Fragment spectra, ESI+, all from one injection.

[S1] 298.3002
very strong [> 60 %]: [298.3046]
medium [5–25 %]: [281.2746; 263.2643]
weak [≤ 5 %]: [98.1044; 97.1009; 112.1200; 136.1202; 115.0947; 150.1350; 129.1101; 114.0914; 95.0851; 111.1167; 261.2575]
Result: Neutral losses: NH3 to 281.2746, H2O + NH3 to 263.2643. By mass alone: 97.1009 C7H13+, 95.0851 C7H11+. No formula scored well. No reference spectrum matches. RT = 27.3 min

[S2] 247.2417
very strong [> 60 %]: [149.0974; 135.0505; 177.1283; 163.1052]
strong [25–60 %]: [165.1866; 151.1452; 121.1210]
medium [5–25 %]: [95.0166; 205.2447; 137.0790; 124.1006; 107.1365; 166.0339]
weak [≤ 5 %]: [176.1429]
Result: Ion formula C18H31+; adduct and structure open. This scan alone may not settle the call. Some main peaks are unassigned, so the spectrum may be mixed. RT = 27.4 min

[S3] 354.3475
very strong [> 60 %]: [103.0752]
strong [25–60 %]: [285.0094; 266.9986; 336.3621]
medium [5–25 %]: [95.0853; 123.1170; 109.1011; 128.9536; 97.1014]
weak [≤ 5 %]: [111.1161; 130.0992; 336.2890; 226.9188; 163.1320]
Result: By mass alone: 123.1170 C9H15+, 109.1011 C8H13+, 103.0752 C5H11O2+, 97.1014 C7H13+, 95.0853 C7H11+. No formula scored well. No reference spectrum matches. RT = 27.5 min

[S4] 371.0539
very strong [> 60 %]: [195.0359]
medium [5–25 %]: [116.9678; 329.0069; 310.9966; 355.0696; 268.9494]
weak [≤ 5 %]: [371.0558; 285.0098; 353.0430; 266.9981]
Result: Likely metal adduct ion. This scan alone may not settle the call. Confidence 0.76. RT = 27.6 min

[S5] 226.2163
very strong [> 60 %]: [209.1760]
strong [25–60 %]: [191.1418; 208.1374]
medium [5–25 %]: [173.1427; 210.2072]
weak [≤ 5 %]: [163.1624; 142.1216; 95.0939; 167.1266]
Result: Ion formula C14H28NO+; adduct and structure open. This scan alone may not settle the call. Some main peaks are unassigned, so the spectrum may be mixed. RT = 27.7 min

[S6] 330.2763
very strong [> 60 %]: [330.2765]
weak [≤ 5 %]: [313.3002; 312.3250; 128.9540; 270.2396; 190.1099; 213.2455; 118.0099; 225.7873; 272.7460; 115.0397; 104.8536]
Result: Ion formula C20H37NNaO+; adduct and structure open. Another ion of the same compound would help confirm this. RT = 27.8 min

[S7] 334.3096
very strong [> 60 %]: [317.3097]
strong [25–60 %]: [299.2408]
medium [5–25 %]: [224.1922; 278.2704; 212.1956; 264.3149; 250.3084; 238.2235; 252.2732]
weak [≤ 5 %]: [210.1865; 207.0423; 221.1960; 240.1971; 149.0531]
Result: Tentative composition C22H40NO+. This scan alone may not settle the call. RT = 27.9 min

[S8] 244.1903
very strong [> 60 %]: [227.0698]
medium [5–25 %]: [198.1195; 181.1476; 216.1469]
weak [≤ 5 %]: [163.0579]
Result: Ion formula C13H26NO3+; adduct and structure open. This scan alone may not settle the call. Some main peaks are unassigned, so the spectrum may be mixed. RT = 28.0 min

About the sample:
Source: Homo sapiens
Acquired on: LTQ Orbitrap Velos
Method: lipidomics, positive mode
Treatment: MERS-CoV expressing RFP infection
Material: Calu-3 2B4 cells
Time: 12 hours
Data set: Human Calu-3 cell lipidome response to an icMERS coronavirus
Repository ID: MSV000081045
